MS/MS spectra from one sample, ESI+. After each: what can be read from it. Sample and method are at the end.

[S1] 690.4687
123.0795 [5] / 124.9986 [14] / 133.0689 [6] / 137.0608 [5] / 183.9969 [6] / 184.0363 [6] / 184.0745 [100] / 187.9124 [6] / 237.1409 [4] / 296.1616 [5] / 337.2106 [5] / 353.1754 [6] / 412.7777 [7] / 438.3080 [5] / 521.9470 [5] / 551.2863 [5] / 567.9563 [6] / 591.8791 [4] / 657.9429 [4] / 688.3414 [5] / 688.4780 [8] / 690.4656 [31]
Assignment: Likely the lipid PS 30:0 (C36H70NO10P, [M+H-H2O]+). Estimated probability 0.75. tR 10.5 min.
Annotated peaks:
- 137.0608 C8H9O2+
- 184.0745 C5H15NO4P+

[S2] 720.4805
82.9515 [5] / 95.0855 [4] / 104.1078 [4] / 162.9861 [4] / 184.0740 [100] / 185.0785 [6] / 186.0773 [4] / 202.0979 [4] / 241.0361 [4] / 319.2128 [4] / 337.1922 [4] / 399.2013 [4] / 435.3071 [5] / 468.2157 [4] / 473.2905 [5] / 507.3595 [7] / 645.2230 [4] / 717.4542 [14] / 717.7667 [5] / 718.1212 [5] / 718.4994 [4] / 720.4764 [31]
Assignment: C37H71NO10P+; most likely C37H70NO10P as [M+H]+. No structure assigned. Class: Glycerophospholipids. Estimated probability 0.75. tR 10.6 min.
Annotated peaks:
- 184.0740 C5H15NO4P+
- 241.0361 C10H9O7+
- 473.2905 C21H46O9P+

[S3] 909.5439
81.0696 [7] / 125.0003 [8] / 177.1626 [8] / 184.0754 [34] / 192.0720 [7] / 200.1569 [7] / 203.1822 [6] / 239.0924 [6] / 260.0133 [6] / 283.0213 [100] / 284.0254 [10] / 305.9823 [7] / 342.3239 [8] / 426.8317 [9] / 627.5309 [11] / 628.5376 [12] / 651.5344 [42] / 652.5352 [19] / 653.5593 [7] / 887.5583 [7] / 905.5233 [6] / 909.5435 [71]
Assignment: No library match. No confident formula. Fragments with one fitting formula: 81.0696 C6H9+. tR 10.7 min.

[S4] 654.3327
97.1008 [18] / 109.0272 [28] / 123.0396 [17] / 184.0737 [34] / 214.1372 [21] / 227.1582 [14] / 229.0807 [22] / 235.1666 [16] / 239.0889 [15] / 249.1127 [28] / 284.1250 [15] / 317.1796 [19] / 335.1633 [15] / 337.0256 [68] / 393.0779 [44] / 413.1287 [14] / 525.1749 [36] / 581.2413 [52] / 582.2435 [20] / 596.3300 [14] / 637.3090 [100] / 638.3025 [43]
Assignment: Best ion formula, uncertain: C33H54NO8P2+. The call may need more than this one scan. Estimated probability 0.66. tR 10.8 min.
Annotated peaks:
- 97.1008 C7H13+
- 184.0737 C5H15NO4P+
- 249.1127 C14H17O4+
- 337.0256 C11H15O8P2+
- 413.1287 C19H27O6P2+
- 596.3300 C31H52NO6P2+ (loss of C2H2O2)
- 637.3090 C33H51O8P2+ (loss of NH3)
- 638.3025 C32H50NO8P2+ (loss of CH4)

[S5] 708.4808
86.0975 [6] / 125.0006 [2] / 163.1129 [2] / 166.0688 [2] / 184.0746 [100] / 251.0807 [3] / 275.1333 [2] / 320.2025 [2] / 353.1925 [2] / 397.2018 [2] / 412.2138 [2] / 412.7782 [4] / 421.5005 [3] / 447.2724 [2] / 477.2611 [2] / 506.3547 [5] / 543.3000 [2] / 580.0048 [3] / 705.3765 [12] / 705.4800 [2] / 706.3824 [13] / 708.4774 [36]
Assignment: Best ion formula, uncertain: C36H71NO10P+. Class: Glycerophospholipids. Estimated probability 0.80. tR 10.8 min.
Annotated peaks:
- 86.0975 C5H12N+
- 184.0746 C5H15NO4P+
- 708.4774 C36H71NO10P+ (precursor)

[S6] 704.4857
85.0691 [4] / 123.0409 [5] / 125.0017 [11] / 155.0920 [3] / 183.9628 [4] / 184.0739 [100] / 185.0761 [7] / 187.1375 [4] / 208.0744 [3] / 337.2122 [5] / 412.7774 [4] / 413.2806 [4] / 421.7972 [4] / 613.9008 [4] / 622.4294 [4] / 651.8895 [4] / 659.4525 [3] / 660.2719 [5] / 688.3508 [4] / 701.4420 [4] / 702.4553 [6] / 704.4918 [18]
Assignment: Best ion formula, uncertain: C37H71NO9P+. Class: Glycerophospholipids. Estimated probability 0.75. tR 10.8 min.
Annotated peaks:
- 184.0739 C5H15NO4P+
- 704.4918 C37H71NO9P+ (precursor)

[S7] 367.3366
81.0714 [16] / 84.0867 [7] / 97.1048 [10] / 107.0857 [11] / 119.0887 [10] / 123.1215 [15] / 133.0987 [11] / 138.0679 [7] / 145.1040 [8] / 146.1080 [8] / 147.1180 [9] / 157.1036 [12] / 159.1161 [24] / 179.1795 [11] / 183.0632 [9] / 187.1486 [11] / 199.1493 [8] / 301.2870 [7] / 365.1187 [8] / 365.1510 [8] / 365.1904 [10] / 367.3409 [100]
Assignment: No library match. No confident formula. Fragments with one fitting formula: 147.1180 C11H15+, 107.0857 C8H11+. tR 11.3 min.

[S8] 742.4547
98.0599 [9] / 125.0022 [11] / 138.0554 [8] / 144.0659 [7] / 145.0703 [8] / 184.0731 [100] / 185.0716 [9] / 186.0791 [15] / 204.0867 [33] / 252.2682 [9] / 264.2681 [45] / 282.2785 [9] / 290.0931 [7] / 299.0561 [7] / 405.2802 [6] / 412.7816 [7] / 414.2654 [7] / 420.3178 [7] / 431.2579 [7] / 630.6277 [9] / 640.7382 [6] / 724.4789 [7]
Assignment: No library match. No confident formula. Fragments with one fitting formula: 144.0659 C6H10NO3+. tR 11.3 min.

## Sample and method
Organism or sample type: Mus musculus
Mass spectrometer: maXis 4G
Preparation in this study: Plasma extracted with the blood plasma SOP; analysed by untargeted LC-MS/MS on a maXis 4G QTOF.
This injection: group: specific-pathogen-free mouse
Title: Nobel twin study blood plasma
Accession: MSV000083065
